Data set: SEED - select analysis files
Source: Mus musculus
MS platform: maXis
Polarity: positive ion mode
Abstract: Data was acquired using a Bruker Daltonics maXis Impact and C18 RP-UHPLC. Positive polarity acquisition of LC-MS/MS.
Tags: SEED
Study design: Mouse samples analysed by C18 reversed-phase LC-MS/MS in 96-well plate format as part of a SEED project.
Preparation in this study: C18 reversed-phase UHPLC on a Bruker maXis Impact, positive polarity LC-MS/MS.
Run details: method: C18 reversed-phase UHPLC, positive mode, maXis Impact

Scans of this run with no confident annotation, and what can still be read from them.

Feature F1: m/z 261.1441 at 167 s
++++, > 70 % | 86.0975 [C5H12N+]
+++, 30–70 % | 136.0755 / 120.0807 / 84.0458
++, 10–30 % | 198.1123 [C10H16NO3+ (CH5NO2 lost)] / 147.1141 / 144.0802 [C10H10N+] / 142.0493 [C6H8NO3+] / 132.1015 [C6H14NO2+] / 130.0867 [C6H12NO2+] / 130.0499 [C5H8NO3+] / 129.1024 / 110.0708 / 84.0820
Interpretation: Ion formula C11H21N2O5+; adduct and structure open. A better scan would help confirm this. Estimated probability 0.95.

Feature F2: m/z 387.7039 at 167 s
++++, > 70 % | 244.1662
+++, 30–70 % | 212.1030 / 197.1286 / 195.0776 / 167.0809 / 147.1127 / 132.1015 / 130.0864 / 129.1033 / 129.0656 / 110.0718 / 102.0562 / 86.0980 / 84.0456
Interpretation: By mass alone: 147.1127 C6H15N2O2+, 130.0864 C6H12NO2+, 129.0656 C5H9N2O2+, 110.0718 C5H8N3+. Possible markers: 110.0718 (histidine immonium). Formula: undetermined. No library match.

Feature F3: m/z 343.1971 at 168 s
++++, > 70 % | 309.1446 / 239.1382 / 136.0753
+++, 30–70 % | 229.1531 / 147.1129 [C6H15N2O2+] / 130.0862 [C6H12NO2+] / 129.1023 / 110.0716 [C5H8N3+] / 86.0974 [C5H12N+] / 70.0670
++, 10–30 % | 285.1374 / 267.1353 [C13H19N2O4+ (C2H8N2O lost)] / 175.1190 [C6H15N4O2+] / 125.0712 [C6H9N2O+]
Interpretation: Likely formula C15H26N4O5 ([M+H]+, ion C15H27N4O5+). Estimated probability 0.87.

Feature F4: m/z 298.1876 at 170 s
++++, > 70 % | 110.0716 [C5H8N3+]
+++, 30–70 % | 86.0980
++, 10–30 % | 195.0883 [C8H11N4O2+] / 175.1191 [C6H15N4O2+] / 164.0930 [C7H10N5+] / 143.1178 [C7H15N2O+] / 136.0761 / 130.0880 / 120.0807 / 84.0826
+, ≤ 10 % | 229.1538 / 93.0453 [C5H5N2+] / 83.0616 / 70.0679
Interpretation: Best ion formula, uncertain: C13H24N5O3+. This spectrum alone may not be enough to confirm it. Estimated probability 0.59.

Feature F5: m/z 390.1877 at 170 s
++++, > 70 % | 231.0970 / 132.1023 [C6H14NO2+] / 102.0553 [C4H8NO2+] / 86.0979 / 84.0461
+++, 30–70 % | 243.1331 / 213.0874 [C9H13N2O4+] / 197.1297 [C10H17N2O2+] / 195.0760 [C9H11N2O3+] / 167.0815 [C8H11N2O2+] / 159.0769 [C6H11N2O3+] / 147.1124 [C6H15N2O2+] / 130.0858 [C6H12NO2+] / 129.1020
Interpretation: Best ion formula, uncertain: C16H28N3O8+. Estimated probability 0.69.
Possible structures for C16H27N3O8 [M+H]+ (probability): 0.08 Glu-Glu-Leu, CC(C)CC(NC(=O)C(CCC(=O)O)NC(=O)C(N)CCC(=O)O)C(=O)O; 0.05 Glu-Glu-Ile, CCC(C)C(NC(=O)C(CCC(=O)O)NC(=O)C(N)CCC(=O)O)C(=O)O; 0.87 not listed

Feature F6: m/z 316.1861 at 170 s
++++, > 70 % | 130.0860 [C6H12NO2+] / 129.1028 / 86.0979
+++, 30–70 % | 244.1648 / 229.1530 / 159.1132 [C7H15N2O2+] / 157.0967 [C7H13N2O2+] / 147.1131 [C6H15N2O2+] / 136.0764 / 110.0714 [C5H8N3+] / 84.0824 / 72.0834 / 70.0683
++, 10–30 % | 84.0447 [C4H6NO+]
Interpretation: Likely formula C14H25N3O5 ([M+H]+, ion C14H26N3O5+). Estimated probability 0.75.

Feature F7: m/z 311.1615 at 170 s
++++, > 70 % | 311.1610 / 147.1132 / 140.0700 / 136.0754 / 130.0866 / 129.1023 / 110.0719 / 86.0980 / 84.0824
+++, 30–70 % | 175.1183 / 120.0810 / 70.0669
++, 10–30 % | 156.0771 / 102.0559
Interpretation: By mass alone: 147.1132 C6H15N2O2+, 130.0866 C6H12NO2+. Formula: undetermined. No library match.

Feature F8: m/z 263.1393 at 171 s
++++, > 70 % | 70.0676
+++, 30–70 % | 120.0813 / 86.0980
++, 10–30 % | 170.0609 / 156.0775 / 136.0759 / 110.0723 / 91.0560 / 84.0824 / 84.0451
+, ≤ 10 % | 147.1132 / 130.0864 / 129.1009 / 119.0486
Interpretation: Best ion formula, uncertain: C14H19N2O3+. Possibly formed in the source. Much of the strong signal is not assigned to this ion.
